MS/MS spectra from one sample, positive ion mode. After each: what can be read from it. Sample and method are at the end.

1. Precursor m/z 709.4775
81.0705, 162 = C6H9+
83.0862, 53 = C6H11+
85.1018, 52 = C6H13+
93.0705, 51 = C7H9+
95.0861, 171 = C7H11+
109.1015, 85 = C8H13+
134.9819, 999 = CH5NaO4P+
144.1021, 76
236.1492, 457
453.2379, 57 = C22H39NaO6P+
454.3503, 52
456.3672, 88
472.3629, 80
474.3792, 142
575.5030, 167
576.5073, 71
597.4852, 656
598.4888, 336
599.4976, 94
643.5258, 48
647.4224, 89
709.4758, 256 = precursor
Interpretation: [M+Na]+ of C38H71O8P; a weak lead is CCCCCC=CCC=CCCCCCCCCCC(=O)OC(COC(=O)CCCCCCCCCCCCC)COP(=O)(O)OC or something close to it. (p = 0.52). Elutes at 6.6 min.
Candidates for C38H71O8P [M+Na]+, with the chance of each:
CCCCCC=CCC=CCCCCCCCC(=O)OC(COC(=O)CCCCCCCCCCCCCCC)COP(=O)(O)OC 21%
CCCC=CCC=CCCCCCCCC(=O)OC(COC(=O)CCCCCCCCCCCCCCCCC)COP(=O)(O)OC 4%
CCCCCC=CCC=CCCCCCCCCCC(=O)OC(COC(=O)CCCCCCCCCCCCC)COP(=O)(O)OC 3%
CCCCCCC=CCC=CCCCCCCCC(=O)OC(COC(=O)CCCCCCCCCCCCCC)COP(=O)(O)OC 3%
something else 69%

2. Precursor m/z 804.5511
81.0705, 110 = C6H9+
86.0970, 362 = C5H12N+
95.0860, 85 = C7H11+
102.0680, 59
109.1017, 43 = C8H13+
117.0912, 45 = C6H13O2+
146.9818, 999 = C2H5NaO4P+
184.0733, 96
599.5034, 69
600.5071, 47
621.4855, 438
622.4894, 195
623.4975, 48
745.4774, 250 = C41H71NaO8P+ loss of C3H9N
746.4802, 125
804.5502, 203 = precursor
Interpretation: A weak lead: PC 36:4, C44H80NO8P, [M+Na]+. (p = 0.59). Elutes at 6.7 min.

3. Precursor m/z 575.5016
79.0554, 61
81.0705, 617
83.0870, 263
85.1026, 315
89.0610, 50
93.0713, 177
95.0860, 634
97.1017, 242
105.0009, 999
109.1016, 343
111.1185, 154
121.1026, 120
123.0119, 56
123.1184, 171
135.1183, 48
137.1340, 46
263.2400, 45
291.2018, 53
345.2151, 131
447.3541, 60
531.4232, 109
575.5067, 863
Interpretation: By mass alone: 109.1016 C8H13+, 97.1017 C7H13+, 95.0860 C7H11+, 81.0705 C6H9+. Elutes at 6.6 min.

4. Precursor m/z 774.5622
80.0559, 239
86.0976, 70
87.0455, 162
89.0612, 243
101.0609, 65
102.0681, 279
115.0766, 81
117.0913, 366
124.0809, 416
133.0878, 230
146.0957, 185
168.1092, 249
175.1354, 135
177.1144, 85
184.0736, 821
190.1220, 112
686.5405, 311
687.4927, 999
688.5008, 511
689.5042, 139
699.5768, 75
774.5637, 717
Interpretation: Best ion formula, uncertain: C42H81NO9P+. Elutes at 6.6 min.

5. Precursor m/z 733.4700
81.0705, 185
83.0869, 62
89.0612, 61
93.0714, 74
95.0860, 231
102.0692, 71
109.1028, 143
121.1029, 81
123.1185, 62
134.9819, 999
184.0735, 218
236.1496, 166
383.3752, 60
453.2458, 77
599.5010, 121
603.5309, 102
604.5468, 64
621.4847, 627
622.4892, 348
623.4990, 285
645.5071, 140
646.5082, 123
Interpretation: By mass alone: 95.0860 C7H11+, 81.0705 C6H9+. Elutes at 6.6 min.

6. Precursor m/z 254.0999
87.0446, 560 = C4H7O2+ loss of C6H10NNaO3
101.0601, 46 = C5H9O2+ loss of C5H8NNaO3
172.0968, 999 = C8H14NO3+ loss of C2H3NaO2
173.1004, 121
186.1155, 64
194.0819, 57 = C10H12NO3+ loss of H5NaO2
254.0997, 148 = precursor
Interpretation: [M+Na]+ of C10H17NO5; best candidate, uncertain: 2-[acetyl(2-acetyloxyethyl)amino]ethyl acetate, CC(=O)OCCN(CCOC(C)=O)C(C)=O. (p = 0.65). Elutes at 6.6 min.
Candidates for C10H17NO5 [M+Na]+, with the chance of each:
2-[acetyl(2-acetyloxyethyl)amino]ethyl acetate, CC(=O)OCCN(CCOC(C)=O)C(C)=O 65%
something else 35%

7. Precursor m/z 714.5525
81.0705, 93 = C6H9+
93.0704, 56 = C7H9+
95.0861, 97 = C7H11+
107.0859, 46 = C8H11+
109.1015, 51 = C8H13+
121.1014, 57 = C9H13+
135.1170, 42 = C10H15+
184.0733, 72
245.2309, 46
250.2529, 87 = C17H32N+
262.2530, 999 = C18H32N+
263.2572, 187
272.2581, 41 = C16H34NO2+
280.2636, 60 = C18H34NO+
516.4779, 166 = C34H62NO2+ loss of C6H14O7
517.4811, 67
534.4885, 87 = C34H64NO3+ loss of C6H12O6
575.5032, 80 = C37H67O4+ loss of C3H9NO5
599.5043, 66 = C39H67O4+ loss of CH9NO5
600.5082, 42
Interpretation: A weak lead: HexCer 34:2;O3, C40H75NO9, [M+H]+. (p = 0.58). Elutes at 6.6 min.

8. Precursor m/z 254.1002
87.0447, 537 = C4H7O2+ loss of C6H10NNaO3
101.0613, 43
172.0969, 999 = C8H14NO3+ loss of C2H3NaO2
173.1005, 106
186.1128, 74 = C9H16NO3+ loss of CHNaO2
194.0788, 53 = C8H13NNaO3+ loss of C2H4O2
Interpretation: [M+Na]+ of C10H17NO5; best candidate, uncertain: 2-[acetyl(2-acetyloxyethyl)amino]ethyl acetate, CC(=O)OCCN(CCOC(C)=O)C(C)=O. (p = 0.65). Elutes at 6.5 min.
Candidates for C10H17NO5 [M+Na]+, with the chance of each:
2-[acetyl(2-acetyloxyethyl)amino]ethyl acetate, CC(=O)OCCN(CCOC(C)=O)C(C)=O 65%
something else 35%

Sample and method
Sample origin: Zea mays
MS platform: Q-Exactive
Health: healthy
Method: Q-Exactive LC-MS/MS
Data set: 3D-Maize I
Repository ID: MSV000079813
